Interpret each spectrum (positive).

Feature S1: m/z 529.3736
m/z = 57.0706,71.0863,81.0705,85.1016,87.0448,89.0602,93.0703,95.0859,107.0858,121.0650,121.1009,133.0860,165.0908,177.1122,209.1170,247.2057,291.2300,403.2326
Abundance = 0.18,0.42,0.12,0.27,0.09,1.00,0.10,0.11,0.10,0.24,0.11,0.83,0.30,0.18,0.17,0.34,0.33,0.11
annotation = C4H9+,C5H11+,C6H9+,C6H13+,C4H7O2+,-,C7H9+,C7H11+,C8H11+,C8H9O+,C9H13+,-,C10H13O2+,-,C12H17O3+,C17H27O+,-,C20H35O8+
What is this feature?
[M+H]+ of C29H52O8; a weak lead is CCCCCCCCCc1ccc(OCCOCCOCCOCCOCCOCCOCCO)cc1 or something close to it. Class: Phenol ethers. (p = 0.52). Retention time: 7.3 min.
Chance of each structure for C29H52O8 [M+H]+: 43% CCCCCCCCCc1ccc(OCCOCCOCCOCCOCCOCCOCCO)cc1; 5% CCCCCCC(C)(C)c1ccc(OCCOCCOCCOCCOCCOCCOCCO)cc1; 3% CCCCCCCCCc1ccccc1OCCOCCOCCOCCOCCOCCOCCO; 49% other

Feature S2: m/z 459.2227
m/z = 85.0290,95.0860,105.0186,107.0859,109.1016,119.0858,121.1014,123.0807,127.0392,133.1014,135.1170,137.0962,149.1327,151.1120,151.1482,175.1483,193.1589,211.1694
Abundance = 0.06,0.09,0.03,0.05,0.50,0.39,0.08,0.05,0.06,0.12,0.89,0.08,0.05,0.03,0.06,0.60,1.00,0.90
annotation = C4H5O2+,C7H11+,-,C8H11+,C8H13+,C9H11+,C9H13+,C8H11O+,C6H7O3+,C10H13+,C10H15+,C9H13O+,C11H17+,-,C11H19+,C13H19+,C13H21O+,C13H23O2+
Identity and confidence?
[M+H]+ of C22H34O10; a weak lead is CC1=CC(=O)CC(C)(C)C1CCC(C)OC1OC(COC(=O)CC(=O)O)C(O)C(O)C1O or something close to it. Class: Fatty Acyls. (p = 0.70). Retention time: 5.1 min.
Chance of each structure for C22H34O10 [M+H]+: 70% CC1=CC(=O)CC(C)(C)C1CCC(C)OC1OC(COC(=O)CC(=O)O)C(O)C(O)C1O; 30% other

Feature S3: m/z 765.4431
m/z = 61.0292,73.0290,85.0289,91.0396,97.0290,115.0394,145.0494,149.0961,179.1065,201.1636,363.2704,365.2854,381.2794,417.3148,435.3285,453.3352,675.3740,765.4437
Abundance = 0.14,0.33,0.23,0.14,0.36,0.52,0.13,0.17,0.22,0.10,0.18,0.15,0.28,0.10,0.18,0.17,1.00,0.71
annotation = C2H5O2+,C3H5O2+,C4H5O2+,C3H7O3+,C5H5O2+,C5H7O3+,C6H9O4+,C10H13O+,C11H15O2+,C15H21+,-,C26H37O+,C26H37O2+,C30H41O+,-,C30H45O3+,C37H55O11+ (C4H10O2 lost),C41H65O13+ (precursor)
Annotation?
Ion formula probably C41H65O13+. (p = 0.88). Retention time: 5.4 min.

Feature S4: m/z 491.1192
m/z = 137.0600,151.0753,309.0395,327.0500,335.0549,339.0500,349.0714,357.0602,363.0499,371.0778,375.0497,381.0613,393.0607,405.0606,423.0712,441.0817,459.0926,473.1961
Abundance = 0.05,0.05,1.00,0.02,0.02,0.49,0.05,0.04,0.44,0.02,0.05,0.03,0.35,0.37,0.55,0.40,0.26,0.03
annotation = C8H9O2+,C9H11O2+,C17H9O6+,-,-,C18H11O7+,C20H13O6+,C18H13O8+,C20H11O7+,-,C21H11O7+,-,C21H13O8+ (C2H10O4 lost),C22H13O8+ (CH10O4 lost),C22H15O9+ (CH8O3 lost),C22H17O10+ (CH6O2 lost),C22H19O11+ (CH4O lost),-
What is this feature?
Ion formula probably C23H23O12+. A better scan would help confirm this. (p = 0.66). Retention time: 4.9 min.

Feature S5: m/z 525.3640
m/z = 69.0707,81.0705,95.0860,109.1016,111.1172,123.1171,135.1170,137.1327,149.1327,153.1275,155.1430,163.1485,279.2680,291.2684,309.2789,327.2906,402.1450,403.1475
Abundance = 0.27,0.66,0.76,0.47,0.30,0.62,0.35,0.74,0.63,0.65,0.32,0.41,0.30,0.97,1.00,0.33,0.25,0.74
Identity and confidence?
Fragments with one fitting formula: 163.1485 C12H19+, 155.1430 C10H19O+, 153.1275 C10H17O+, 149.1327 C11H17+, 137.1327 C10H17+, 135.1170 C10H15+, 123.1171 C9H15+, 111.1172 C8H15+, 109.1016 C8H13+, 95.0860 C7H11+, 81.0705 C6H9+. No formula scored well. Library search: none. Retention time: 5.0 min.

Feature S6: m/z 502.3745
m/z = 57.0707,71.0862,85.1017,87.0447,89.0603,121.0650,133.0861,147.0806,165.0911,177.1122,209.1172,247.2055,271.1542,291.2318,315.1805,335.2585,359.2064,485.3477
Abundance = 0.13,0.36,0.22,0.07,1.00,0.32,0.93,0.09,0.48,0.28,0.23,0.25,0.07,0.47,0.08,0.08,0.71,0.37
annotation = C4H9+,C5H11+,C6H13+,C4H7O2+,-,C8H9O+,-,C10H11O+,C10H13O2+,-,C12H17O3+,C17H27O+,C14H23O5+,-,C16H27O6+,-,C18H31O7+,C27H49O7+ (NH3 lost)
Identity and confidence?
[M+NH4]+ of C27H48O7; a weak lead is CCCCCCCCCc1ccc(OCCOCCOCCOCCOCCOCCO)cc1 or something close to it. Class: Benzene and substituted derivatives. (p = 0.51). Retention time: 7.4 min.
Chance of each structure for C27H48O7 [M+NH4]+: 21% CCCCCCC(C)(C)c1ccc(OCCOCCOCCOCCOCCOCCO)cc1; 14% CCCCCCCCCc1ccc(OCCOCCOCCOCCOCCOCCO)cc1; 65% other

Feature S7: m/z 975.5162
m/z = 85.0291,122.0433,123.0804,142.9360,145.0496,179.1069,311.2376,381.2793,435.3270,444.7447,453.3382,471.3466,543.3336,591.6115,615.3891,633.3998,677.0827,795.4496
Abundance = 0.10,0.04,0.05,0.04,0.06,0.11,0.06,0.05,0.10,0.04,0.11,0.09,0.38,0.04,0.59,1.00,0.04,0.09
annotation = C4H5O2+,-,C8H11O+,-,C6H9O4+,C11H15O2+,C22H31O+,C26H37O2+,C30H43O2+,-,C30H45O3+,C30H47O4+,C32H47O7+,-,C36H55O8+,C36H57O9+,-,-
Annotation?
Likely formula C48H78O20 ([M+H]+, ion C48H79O20+). (p = 0.72). Retention time: 4.9 min.

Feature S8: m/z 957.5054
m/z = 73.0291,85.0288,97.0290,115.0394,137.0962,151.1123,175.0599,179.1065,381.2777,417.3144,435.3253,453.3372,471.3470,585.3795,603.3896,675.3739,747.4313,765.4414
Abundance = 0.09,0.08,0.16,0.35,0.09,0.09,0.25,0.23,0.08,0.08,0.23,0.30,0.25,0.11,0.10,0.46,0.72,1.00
annotation = C3H5O2+,C4H5O2+,C5H5O2+,C5H7O3+,C9H13O+,C10H15O+,C7H11O5+,C11H15O2+,-,C30H41O+,C30H43O2+,C30H45O3+,C30H47O4+,C35H53O7+,C35H55O8+,C37H55O11+,C41H63O12+,C41H65O13+
What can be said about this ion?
Ion formula probably C48H77O19+. (p = 0.86). Retention time: 5.6 min.

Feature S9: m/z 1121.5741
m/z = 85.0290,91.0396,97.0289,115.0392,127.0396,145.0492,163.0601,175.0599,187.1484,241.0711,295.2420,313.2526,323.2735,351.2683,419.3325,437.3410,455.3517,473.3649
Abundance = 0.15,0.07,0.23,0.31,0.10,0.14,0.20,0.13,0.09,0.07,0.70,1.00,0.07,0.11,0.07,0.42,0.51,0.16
annotation = C4H5O2+,C3H7O3+,C5H5O2+,C5H7O3+,C6H7O3+,C6H9O4+,C6H11O5+,C7H11O5+,C14H19+,C11H13O6+,C22H31+,C22H33O+,C24H35+,C25H35O+,C30H43O+,C30H45O2+,C30H47O3+,-
Best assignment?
Ion formula probably C54H89O24+. (p = 0.63). Retention time: 5.9 min.

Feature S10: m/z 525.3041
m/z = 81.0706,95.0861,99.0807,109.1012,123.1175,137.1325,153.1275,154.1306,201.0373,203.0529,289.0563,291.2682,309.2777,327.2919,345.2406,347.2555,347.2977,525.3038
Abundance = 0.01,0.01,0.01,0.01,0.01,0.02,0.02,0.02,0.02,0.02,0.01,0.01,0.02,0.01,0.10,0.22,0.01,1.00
annotation = C6H9+,C7H11+,C6H11O+,C8H13+,C9H15+,C10H17+,C10H17O+,-,C6H10NaO6+,C6H12NaO6+,-,C20H35O+,C18H38NaO2+,-,C20H34NaO3+,C20H36NaO3+,-,C26H46NaO9+ (precursor)
What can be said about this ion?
Likely formula C26H46O9 ([M+Na]+, ion C26H46NaO9+). A better scan would help confirm this. (p = 0.84). Retention time: 5.1 min.

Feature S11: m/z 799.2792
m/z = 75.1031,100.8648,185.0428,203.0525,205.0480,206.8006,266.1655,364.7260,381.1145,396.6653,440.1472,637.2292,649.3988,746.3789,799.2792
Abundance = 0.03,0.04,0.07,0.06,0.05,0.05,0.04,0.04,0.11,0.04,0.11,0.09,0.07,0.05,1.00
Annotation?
Ion formula probably C38H48NaO17+. Retention time: 5.0 min.

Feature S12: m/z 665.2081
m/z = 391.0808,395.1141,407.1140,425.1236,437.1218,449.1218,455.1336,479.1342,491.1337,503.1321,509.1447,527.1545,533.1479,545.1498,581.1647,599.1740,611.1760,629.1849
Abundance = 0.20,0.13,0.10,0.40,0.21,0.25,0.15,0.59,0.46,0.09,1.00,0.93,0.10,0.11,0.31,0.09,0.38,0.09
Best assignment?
Likely formula C31H36O16 ([M+H]+, ion C31H37O16+). Retention time: 5.8 min.

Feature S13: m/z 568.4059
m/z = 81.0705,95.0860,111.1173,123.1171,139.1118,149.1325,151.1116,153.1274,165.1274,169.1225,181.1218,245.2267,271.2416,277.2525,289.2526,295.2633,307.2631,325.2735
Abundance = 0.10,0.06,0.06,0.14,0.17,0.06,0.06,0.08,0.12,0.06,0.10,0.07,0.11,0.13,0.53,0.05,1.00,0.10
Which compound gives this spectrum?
Fragments with one fitting formula: 169.1225 C10H17O2+, 165.1274 C11H17O+, 153.1274 C10H17O+, 151.1116 C10H15O+, 149.1325 C11H17+, 139.1118 C9H15O+, 123.1171 C9H15+, 111.1173 C8H15+, 95.0860 C7H11+, 81.0705 C6H9+. No formula scored well. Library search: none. Retention time: 4.9 min.

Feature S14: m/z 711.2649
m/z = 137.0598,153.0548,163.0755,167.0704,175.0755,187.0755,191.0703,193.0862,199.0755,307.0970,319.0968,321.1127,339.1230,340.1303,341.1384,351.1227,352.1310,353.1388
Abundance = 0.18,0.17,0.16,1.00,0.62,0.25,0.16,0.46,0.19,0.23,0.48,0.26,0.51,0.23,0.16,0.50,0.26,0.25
annotation = C8H9O2+,C8H9O3+,C10H11O2+,C9H11O3+,C11H11O2+,C12H11O2+,C11H11O3+,C11H13O3+,C13H11O2+,C19H15O4+,C20H15O4+,C20H17O4+,C20H19O5+,C20H20O5+•,C20H21O5+,C21H19O5+,C21H20O5+•,C21H21O5+
What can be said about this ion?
Ion formula probably C37H43O14+. (p = 0.88). Retention time: 4.9 min.

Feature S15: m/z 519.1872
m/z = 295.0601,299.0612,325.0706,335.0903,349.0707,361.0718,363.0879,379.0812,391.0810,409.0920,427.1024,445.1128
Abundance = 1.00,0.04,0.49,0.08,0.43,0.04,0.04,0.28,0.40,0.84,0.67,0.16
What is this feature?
Likely formula C26H30O11 ([M+H]+, ion C26H31O11+). Some main peaks are unassigned, so the spectrum may be mixed. Retention time: 6.2 min.

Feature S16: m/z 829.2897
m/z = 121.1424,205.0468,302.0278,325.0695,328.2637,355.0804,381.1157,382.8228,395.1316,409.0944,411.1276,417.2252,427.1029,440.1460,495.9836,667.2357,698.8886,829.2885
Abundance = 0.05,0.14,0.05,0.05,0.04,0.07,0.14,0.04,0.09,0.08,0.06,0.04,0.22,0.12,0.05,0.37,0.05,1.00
annotation = -,C9H10NaO4+,C11H10O10+•,C16H14NaO6+,-,-,C16H22NaO9+,-,C17H24NaO9+,C13H22NaO13+,-,C22H34NaO6+,C22H19O9+,-,-,C33H40NaO13+,-,C39H50NaO18+ (precursor)
What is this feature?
Likely formula C39H50O18 ([M+Na]+, ion C39H50NaO18+). Class: Lignan glycosides. A better scan would help confirm this. (p = 0.88). Retention time: 5.0 min.
Chance of each structure for C39H50O18 [M+Na]+: 8% COc1cc(C(O)C(COC2OC(CO)C(O)C(O)C2O)Oc2c(OC)cc(C3OCC4C(c5cc(OC)c(O)c(OC)c5)OCC34)cc2OC)cc(OC)c1O (in silico); 3% COc1cc(C(OC2OC(CO)C(O)C(O)C2O)C(CO)Oc2c(OC)cc(C3OCC4C(c5cc(OC)c(O)c(OC)c5)OCC34)cc2OC)cc(OC)c1O (in silico); 89% other

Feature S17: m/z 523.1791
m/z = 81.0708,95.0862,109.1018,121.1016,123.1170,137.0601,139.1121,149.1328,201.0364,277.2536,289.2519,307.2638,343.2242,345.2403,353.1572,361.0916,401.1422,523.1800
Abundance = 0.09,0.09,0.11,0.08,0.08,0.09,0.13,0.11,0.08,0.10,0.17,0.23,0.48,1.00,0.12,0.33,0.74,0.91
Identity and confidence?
Ion formula probably C23H32NaO12+. Retention time: 5.0 min.

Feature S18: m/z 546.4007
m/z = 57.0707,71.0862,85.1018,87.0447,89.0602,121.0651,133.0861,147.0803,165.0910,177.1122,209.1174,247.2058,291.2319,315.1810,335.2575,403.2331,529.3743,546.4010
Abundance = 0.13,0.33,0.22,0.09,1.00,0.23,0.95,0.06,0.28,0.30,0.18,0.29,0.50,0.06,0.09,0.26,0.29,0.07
annotation = C4H9+,C5H11+,C6H13+,C4H7O2+,-,C8H9O+,-,C10H11O+,C10H13O2+,-,C12H17O3+,C17H27O+,C19H31O2+,C16H27O6+,-,C20H35O8+,C29H53O8+ (NH3 lost),C29H56NO8+ (precursor)
Which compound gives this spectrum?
[M+NH4]+ of C29H52O8; a weak lead is CCCCCCCCCc1ccc(OCCOCCOCCOCCOCCOCCOCCO)cc1 or something close to it. Class: Benzene and substituted derivatives. (p = 0.52). Retention time: 7.3 min.
Chance of each structure for C29H52O8 [M+NH4]+: 22% CCCCCCCCCc1ccc(OCCOCCOCCOCCOCCOCCOCCO)cc1; 18% CCCCCCC(C)(C)c1ccc(OCCOCCOCCOCCOCCOCCOCCO)cc1; 60% other

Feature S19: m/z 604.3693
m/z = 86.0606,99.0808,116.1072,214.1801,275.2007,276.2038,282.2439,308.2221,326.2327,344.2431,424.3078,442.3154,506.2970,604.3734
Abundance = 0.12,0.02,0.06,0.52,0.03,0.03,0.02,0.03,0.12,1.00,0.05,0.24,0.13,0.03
annotation = C4H8NO+,-,C6H14NO+,C12H24NO2+,-,-,-,-,C18H32NO4+,C18H34NO5+,-,C24H44NO6+,C24H44NO10+ (C6H10O lost),C30H54NO11+ (precursor)
What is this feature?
Ion formula probably C30H54NO11+. This ion alone may not settle the call. (p = 0.74). Retention time: 6.1 min.

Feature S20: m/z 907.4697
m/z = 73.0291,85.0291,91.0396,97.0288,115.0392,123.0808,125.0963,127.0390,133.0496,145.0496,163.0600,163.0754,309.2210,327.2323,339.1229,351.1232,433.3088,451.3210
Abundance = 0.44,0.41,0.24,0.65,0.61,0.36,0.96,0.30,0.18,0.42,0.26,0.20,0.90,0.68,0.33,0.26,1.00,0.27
annotation = C3H5O2+,C4H5O2+,C3H7O3+,C5H5O2+,C5H7O3+,C8H11O+,C8H13O+,C6H7O3+,C5H9O4+,C6H9O4+,C6H11O5+,C10H11O2+,C22H29O+,C22H31O2+,C20H19O5+,C21H19O5+,-,C30H43O3+
Best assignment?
Ion formula probably C47H71O17+. (p = 0.79). Retention time: 5.2 min.

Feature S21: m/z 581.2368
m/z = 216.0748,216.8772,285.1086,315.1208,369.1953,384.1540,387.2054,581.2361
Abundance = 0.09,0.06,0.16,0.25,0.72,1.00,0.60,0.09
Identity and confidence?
Ion formula probably C30H38NaO10+. This ion alone may not settle the call. Retention time: 6.3 min.

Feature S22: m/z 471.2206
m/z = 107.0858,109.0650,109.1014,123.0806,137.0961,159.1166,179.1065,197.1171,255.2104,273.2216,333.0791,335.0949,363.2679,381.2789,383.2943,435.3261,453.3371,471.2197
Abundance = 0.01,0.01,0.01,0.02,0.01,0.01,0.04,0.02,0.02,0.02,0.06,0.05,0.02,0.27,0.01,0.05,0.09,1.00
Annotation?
Ion formula probably C21H36NaO10+. A better scan would help confirm this. Retention time: 5.4 min.

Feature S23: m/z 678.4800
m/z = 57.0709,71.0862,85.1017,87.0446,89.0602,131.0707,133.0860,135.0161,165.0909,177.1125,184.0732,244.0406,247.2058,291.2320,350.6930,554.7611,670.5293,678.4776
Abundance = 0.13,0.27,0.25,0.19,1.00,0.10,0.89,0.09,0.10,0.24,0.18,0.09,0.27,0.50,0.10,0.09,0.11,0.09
annotation = C4H9+,C5H11+,C6H13+,C4H7O2+,C4H9O2+,C6H11O3+,C6H13O3+,-,C10H13O2+,C8H17O4+,C9H12O4+•,-,C17H27O+,C19H31O2+,-,-,-,C35H68NO11+ (precursor)
Which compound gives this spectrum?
[M+NH4]+ of C35H64O11; a weak lead is CC(C)CCCCCCc1ccc(OCCOCCOCCOCCOCCOCCOCCOCCOCCOCCO)cc1 or something close to it. Class: Phenol ethers. (p = 0.52). Retention time: 6.6 min.
Chance of each structure for C35H64O11 [M+NH4]+: 29% CCCCCCCCCc1ccc(OCCOCCOCCOCCOCCOCCOCCOCCOCCOCCO)cc1; 14% CCCCCCC(C)(C)c1ccc(OCCOCCOCCOCCOCCOCCOCCOCCOCCOCCO)cc1; 6% CC(C)C(C)CC(C)(C)c1ccc(OCCOCCOCCOCCOCCOCCOCCOCCOCCOCCO)cc1; 3% CC(C)CCCCCCc1ccc(OCCOCCOCCOCCOCCOCCOCCOCCOCCOCCO)cc1; 48% other

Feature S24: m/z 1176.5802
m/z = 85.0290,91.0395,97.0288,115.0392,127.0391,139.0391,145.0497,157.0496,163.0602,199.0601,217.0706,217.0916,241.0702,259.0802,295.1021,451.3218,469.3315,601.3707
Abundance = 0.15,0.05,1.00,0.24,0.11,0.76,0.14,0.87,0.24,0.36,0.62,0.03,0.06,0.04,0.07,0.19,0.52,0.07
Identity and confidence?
Fragments with one fitting formula: 163.0602 C6H11O5+, 157.0496 C7H9O4+, 145.0497 C6H9O4+, 139.0391 C7H7O3+, 127.0391 C6H7O3+, 115.0392 C5H7O3+, 97.0288 C5H5O2+, 85.0290 C4H5O2+. Often a marker: 163.0602 (hexose oxonium); isomers are possible. No formula scored well. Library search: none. Retention time: 6.1 min.

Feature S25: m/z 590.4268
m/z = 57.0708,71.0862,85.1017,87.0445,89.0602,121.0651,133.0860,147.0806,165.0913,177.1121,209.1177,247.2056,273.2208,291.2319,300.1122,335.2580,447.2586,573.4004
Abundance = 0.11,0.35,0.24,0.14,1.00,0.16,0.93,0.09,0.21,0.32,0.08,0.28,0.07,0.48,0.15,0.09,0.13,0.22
annotation = C4H9+,C5H11+,C6H13+,C4H7O2+,-,C8H9O+,-,C10H11O+,C10H13O2+,-,C12H17O3+,C17H27O+,C19H29O+,C19H31O2+,-,-,C22H39O9+,C31H57O9+ (NH3 lost)
Annotation?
[M+NH4]+ of C31H56O9; a weak lead is CCCCCCCCCc1ccc(OCCOCCOCCOCCOCCOCCOCCOCCO)cc1 or something close to it. Class: Phenol ethers. (p = 0.52). Retention time: 7.3 min.
Chance of each structure for C31H56O9 [M+NH4]+: 30% CCCCCCCCCc1ccc(OCCOCCOCCOCCOCCOCCOCCOCCO)cc1; 20% CCCCCCC(C)(C)c1ccc(OCCOCCOCCOCCOCCOCCOCCOCCO)cc1; 50% other

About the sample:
Organism: Ratibida pinnata
MS platform: Orbitrap Fusion
Run details: material: leaf; setting: botanical garden, adult live plants
Data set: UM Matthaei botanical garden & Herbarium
